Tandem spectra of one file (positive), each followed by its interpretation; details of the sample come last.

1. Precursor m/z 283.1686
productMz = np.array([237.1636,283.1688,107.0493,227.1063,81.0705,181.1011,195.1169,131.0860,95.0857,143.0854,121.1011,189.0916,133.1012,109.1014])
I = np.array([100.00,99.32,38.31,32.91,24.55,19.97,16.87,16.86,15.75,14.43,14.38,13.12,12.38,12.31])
ion = ["C18H21+ (CH2O2 lost)","C19H23O2+ (precursor)","C7H7O+","C15H15O2+ (C4H8 lost)","C6H9+","C14H13+","C15H15+ (C4H8O2 lost)","C10H11+","C7H11+","C11H11+","C9H13+","C12H13O2+ (C7H10 lost)","C10H13+","C8H13+"]
Ion formula probably C19H23O2+. A better scan would help confirm this. (p = 0.87). Retention time: 278 s.

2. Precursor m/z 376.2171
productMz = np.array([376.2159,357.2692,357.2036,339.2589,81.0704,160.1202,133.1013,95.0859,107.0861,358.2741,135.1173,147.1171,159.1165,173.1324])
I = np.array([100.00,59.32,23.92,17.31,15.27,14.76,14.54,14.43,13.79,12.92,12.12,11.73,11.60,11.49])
Small ions: 173.1324 C13H17+, 159.1165 C12H15+, 147.1171 C11H15+, 135.1173 C10H15+, 133.1013 C10H13+, 107.0861 C8H11+, 95.0859 C7H11+, 81.0704 C6H9+. Retention time: 282 s.

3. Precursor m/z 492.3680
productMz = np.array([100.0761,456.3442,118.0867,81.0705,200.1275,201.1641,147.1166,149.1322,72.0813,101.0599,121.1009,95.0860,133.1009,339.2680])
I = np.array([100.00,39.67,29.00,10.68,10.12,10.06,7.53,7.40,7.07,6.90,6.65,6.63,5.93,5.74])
ion = ["C5H10NO+","","C5H12NO2+","C6H9+","C10H18NO3+","C15H21+","C11H15+","C11H17+","C4H10N+","C5H9O2+","C9H13+","C7H11+","C10H13+",""]
Likely Val-DCA, CC(C)C(NC(=O)CCC(C)C1CCC2C3CCC4CC(O)CCC4(C)C3CC(O)C12C)C(=O)O or a close isomer (C29H49NO5, [M+H]+). Likely class: Steroids and steroid derivatives. (p = 0.70). Retention time: 287 s.

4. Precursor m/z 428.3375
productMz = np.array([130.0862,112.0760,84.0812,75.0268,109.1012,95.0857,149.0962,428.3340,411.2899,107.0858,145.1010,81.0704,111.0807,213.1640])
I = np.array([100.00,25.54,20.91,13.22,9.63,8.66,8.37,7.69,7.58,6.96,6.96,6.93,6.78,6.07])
Tentative formulas, best first: C24H46NO5+ 0.64. If C24H46NO5+: main product ions: 213.1640 C16H21+, 149.0962 C10H13O+, 145.1010 C11H13+, 130.0862 C6H12NO2+, 112.0760 C6H10NO+, 111.0807 C7H11O+, 109.1012 C8H13+, 107.0858 C8H11+, 95.0857 C7H11+, 84.0812 C5H10N+, 81.0704 C6H9+. Retention time: 306 s.

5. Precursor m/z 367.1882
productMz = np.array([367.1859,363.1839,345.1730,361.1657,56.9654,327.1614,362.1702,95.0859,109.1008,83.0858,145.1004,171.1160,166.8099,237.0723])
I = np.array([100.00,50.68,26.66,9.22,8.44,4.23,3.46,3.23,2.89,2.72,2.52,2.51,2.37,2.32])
Small ions: 109.1008 C8H13+, 95.0859 C7H11+, 83.0858 C6H11+. Retention time: 315 s.

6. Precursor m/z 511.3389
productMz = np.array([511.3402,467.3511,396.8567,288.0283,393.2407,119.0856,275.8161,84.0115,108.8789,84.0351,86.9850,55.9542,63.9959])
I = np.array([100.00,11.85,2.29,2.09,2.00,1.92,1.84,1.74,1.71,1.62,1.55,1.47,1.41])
ion = ["C30H48NaO5+ (precursor)","C29H48NaO3+ (CO2 lost)","","","C24H34NaO3+","C9H11+","","","","","C4NaO+","",""]
C30H48NaO5+; most likely C30H48O5 as [M+Na]+. No structure assigned. Likely class: Prenol lipids. (p = 0.82). Retention time: 320 s.
Chance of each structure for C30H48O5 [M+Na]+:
euscaphic acid, CC1CCC2(C(=O)O)CCC3(C)C(=CCC4C5(C)CC(O)C(O)C(C)(C)C5CCC43C)C2C1(C)O 0.30
Asiatic Acid, CC1CCC2(C(=O)O)CCC3(C)C(=CCC4C5(C)CC(O)C(O)C(C)(CO)C5CCC43C)C2C1C 0.18
bayogenin, CC1(C)CCC2(C(=O)O)CCC3(C)C(=CCC4C5(C)CC(O)C(O)C(C)(CO)C5CCC43C)C2C1 0.07
CC1(C)CCC2(C(=O)O)CC(O)C3(C)C(=CCC4C5(C)CCC(O)C(C)(CO)C5CCC43C)C2C1 0.05
none of these 0.40

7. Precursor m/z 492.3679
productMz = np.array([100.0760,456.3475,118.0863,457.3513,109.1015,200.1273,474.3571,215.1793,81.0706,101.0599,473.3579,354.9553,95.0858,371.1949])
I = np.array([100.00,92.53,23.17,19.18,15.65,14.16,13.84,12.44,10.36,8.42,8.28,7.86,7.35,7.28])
ion = ["C5H10NO+","C29H46NO3+ (2 H2O lost)","C5H12NO2+","","C8H13+","","C29H48NO4+ (H2O lost)","C16H23+","C6H9+","C5H9O2+","","","C7H11+",""]
Likely Val-DCA, CC(C)C(NC(=O)CCC(C)C1CCC2C3CCC4CC(O)CCC4(C)C3CC(O)C12C)C(=O)O or a close isomer (C29H49NO5, [M+H]+). Likely class: Steroids and steroid derivatives. (p = 0.70). Retention time: 321 s.

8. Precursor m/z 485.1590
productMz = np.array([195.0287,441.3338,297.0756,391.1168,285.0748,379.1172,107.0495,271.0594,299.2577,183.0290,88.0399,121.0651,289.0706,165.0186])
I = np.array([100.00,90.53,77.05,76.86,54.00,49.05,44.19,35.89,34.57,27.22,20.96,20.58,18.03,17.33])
ion = ["C9H7O5+","","C17H13O5+","C23H19O6+ (C6H6O lost)","","C22H19O6+","C7H7O+","C15H11O5+","","C8H7O5+","","C8H9O+","C15H13O6+","C8H5O4+"]
C29H25O7+; most likely C29H24O7 as [M+H]+. No structure assigned. (p = 0.72). Retention time: 349 s.

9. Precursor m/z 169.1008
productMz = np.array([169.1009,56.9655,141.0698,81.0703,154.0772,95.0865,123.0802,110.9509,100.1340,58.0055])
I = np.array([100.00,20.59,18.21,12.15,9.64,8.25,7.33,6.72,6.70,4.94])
Ion formula probably C13H13+. Possibly formed in the source. Retention time: 353 s.

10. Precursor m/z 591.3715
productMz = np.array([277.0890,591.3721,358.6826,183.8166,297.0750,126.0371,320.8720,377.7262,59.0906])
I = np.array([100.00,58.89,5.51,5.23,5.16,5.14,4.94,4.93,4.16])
Tentative formulas, best first: C34H55O6S+ 0.12. Retention time: 360 s.

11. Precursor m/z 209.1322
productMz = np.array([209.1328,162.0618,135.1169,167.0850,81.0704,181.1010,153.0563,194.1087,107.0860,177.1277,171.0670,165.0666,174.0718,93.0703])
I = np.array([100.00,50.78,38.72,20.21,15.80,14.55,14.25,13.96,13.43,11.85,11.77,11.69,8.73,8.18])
Ion formula probably C16H17+. Retention time: 363 s.

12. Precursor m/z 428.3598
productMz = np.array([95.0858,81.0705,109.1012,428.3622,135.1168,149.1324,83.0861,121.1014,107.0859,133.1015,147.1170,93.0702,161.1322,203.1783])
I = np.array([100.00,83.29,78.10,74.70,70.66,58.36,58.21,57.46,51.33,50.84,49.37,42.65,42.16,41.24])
Ion formula probably C29H47O2+. What was isolated is the M+1 isotope of that ion. (p = 0.90). Retention time: 390 s.

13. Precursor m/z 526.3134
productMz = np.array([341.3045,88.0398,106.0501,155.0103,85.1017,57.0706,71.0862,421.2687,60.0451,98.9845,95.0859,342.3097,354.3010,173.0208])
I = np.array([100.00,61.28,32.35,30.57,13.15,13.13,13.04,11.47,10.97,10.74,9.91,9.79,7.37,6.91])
ion = ["C21H41O3+","C3H6NO2+","C3H8NO3+","C3H8O5P+","C6H13+","C4H9+","C5H11+","","C2H6NO+","H4O4P+","C7H11+","","C21H40NO3+","C3H10O6P+"]
Tentatively the lipid LPS 18:0 (C24H48NO9P, [M+H]+). (p = 0.69). Retention time: 404 s.

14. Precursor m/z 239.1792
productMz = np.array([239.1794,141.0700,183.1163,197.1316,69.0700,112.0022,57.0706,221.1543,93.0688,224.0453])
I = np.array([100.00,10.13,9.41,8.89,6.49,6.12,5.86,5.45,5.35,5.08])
ion = ["C18H23+ (precursor)","C11H9+ (C7H14 lost)","C14H15+ (C4H8 lost)","","C5H9+","","C4H9+","","",""]
Ion formula probably C18H23+. (p = 0.82). Retention time: 416 s.

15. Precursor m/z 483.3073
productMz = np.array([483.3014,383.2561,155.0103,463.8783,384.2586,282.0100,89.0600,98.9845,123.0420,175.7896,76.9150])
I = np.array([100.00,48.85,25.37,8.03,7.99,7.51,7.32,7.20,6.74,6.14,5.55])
Small ions: 89.0600 C4H9O2+. Tentative formulas, best first: C23H48O8P+ 0.49; C28H44NaO5+ 0.10. Retention time: 420 s.

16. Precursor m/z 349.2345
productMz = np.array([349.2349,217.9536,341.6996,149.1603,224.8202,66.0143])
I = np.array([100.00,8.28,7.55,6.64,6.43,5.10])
Composition C19H34NaO4+; not identified further. This ion alone may not settle the call. Retention time: 428 s.

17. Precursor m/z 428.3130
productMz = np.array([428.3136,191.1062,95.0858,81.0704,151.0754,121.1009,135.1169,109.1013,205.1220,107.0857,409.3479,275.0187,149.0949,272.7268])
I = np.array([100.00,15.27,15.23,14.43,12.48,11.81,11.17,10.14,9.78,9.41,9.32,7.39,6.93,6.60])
ion = ["C25H43NNaO3+ (precursor)","C12H15O2+","C7H11+","C6H9+","C9H11O2+","C9H13+","C10H15+","C8H13+","C13H17O2+","C8H11+","","","",""]
Ion formula probably C25H43NNaO3+. This ion alone may not settle the call. (p = 0.59). Retention time: 437 s.

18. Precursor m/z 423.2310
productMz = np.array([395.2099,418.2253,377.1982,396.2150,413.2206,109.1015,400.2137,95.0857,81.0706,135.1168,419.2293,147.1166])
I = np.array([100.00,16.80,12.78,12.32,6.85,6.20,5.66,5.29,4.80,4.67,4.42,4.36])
Small ions: 109.1015 C8H13+, 95.0857 C7H11+. Retention time: 449 s.

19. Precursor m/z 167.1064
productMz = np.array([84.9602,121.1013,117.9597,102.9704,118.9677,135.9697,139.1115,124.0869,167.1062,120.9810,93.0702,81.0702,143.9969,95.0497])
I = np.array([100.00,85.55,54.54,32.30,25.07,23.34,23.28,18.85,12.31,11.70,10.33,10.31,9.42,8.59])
Composition C10H15O2+; not identified further. Much of the strong signal is not assigned to this ion. Retention time: 451 s.

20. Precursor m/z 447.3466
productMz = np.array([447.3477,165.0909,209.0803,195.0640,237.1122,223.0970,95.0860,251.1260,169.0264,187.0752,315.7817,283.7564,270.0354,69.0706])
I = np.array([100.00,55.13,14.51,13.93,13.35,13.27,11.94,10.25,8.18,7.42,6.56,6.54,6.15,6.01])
ion = ["C28H47O4+ (precursor)","C10H13O2+","C11H13O4+","","C13H17O4+","C12H15O4+","C7H11+","","","C12H11O2+","","","","C5H9+"]
Ion formula probably C28H47O4+. (p = 0.85). Retention time: 468 s.
Chance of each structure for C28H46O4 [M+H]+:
Cc1c(C)c2c(c(C)c1OCCCC(=O)O)CCC(C)(CCCC(C)CCCC(C)C)O2 0.13
CCCCCCCCCCCCCC1(C)CCc2c(C)c(OCC(=O)O)c(C)c(C)c2O1 0.08
CC1=C(C)C(=O)C(CCC(C)CCCC(C)CCCC(C)CCCC(C)C(=O)O)=CC1=O 0.03
none of these 0.76

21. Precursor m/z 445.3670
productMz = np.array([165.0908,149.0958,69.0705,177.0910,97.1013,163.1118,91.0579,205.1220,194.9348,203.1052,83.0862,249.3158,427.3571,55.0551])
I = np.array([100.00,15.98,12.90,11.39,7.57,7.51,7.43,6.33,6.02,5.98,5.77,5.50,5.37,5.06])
ion = ["C10H13O2+","C10H13O+","C5H9+","C11H13O2+","C7H13+","C11H15O+","","C13H17O2+","","","C6H11+","","C29H47O2+ (H2O lost)","C4H7+"]
C29H49O3+; most likely C29H48O3 as [M+H]+. No structure assigned. Likely class: Prenol lipids. (p = 0.72). Retention time: 494 s.
Chance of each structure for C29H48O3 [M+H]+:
Cc1c(C)c2c(c(C)c1O)CC(=O)C(C)(CCCC(C)CCCC(C)CCCC(C)C)O2 0.13
Cc1c(C)c2c(c(C)c1O)CCC(C)(CCCC(C)CCCC(C)CCCC1(C)CO1)O2 (in silico) 0.03
none of these 0.84

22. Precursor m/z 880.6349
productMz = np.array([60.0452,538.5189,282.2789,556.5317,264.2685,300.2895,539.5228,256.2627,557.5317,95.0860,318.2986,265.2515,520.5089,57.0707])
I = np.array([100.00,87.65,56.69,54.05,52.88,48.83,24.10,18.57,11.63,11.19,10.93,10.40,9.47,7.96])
Precursor loses C12H20O10 to 556.5317. Small ions: 95.0860 C7H11+. Retention time: 537 s.

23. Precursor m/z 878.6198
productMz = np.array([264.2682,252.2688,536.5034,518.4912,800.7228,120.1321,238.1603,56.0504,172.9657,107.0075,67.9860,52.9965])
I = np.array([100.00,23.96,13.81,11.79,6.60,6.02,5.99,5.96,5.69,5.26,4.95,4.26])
ion = ["C18H34N+","C17H34N+","C34H66NO3+","","","","","C3H6N+","","","",""]
Tentatively the lipid Hex2Cer 34:1;O3 (C46H87NO14, [M+H]+). (p = 0.71). Retention time: 547 s.

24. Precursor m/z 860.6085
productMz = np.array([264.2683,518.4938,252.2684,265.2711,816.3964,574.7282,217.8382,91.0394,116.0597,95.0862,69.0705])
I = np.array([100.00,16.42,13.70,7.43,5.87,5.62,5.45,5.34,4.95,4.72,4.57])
ion = ["C18H34N+","C34H64NO2+","C17H34N+","","","","","C3H7O3+","","C7H11+","C5H9+"]
Tentatively the lipid Hex2Cer 34:2;O2 (C46H85NO13, [M+H]+). (p = 0.60). Retention time: 548 s.

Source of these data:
Organism or sample type: Rattus norvegicus
Acquired on: Q Exactive
This injection: latitude and longitude as deposited: 42.06 N, 87.67 W; method: C18 reverse phase, positive mode, Q Exactive; strain: Sprague Dawley; time: time point 2; extract: methanol-water methanol-water (1:1); treatment: prebiotic diet (GOS and polydextrose); material: feces
Dataset: ONR Primary - Stool and Plasma
Tags: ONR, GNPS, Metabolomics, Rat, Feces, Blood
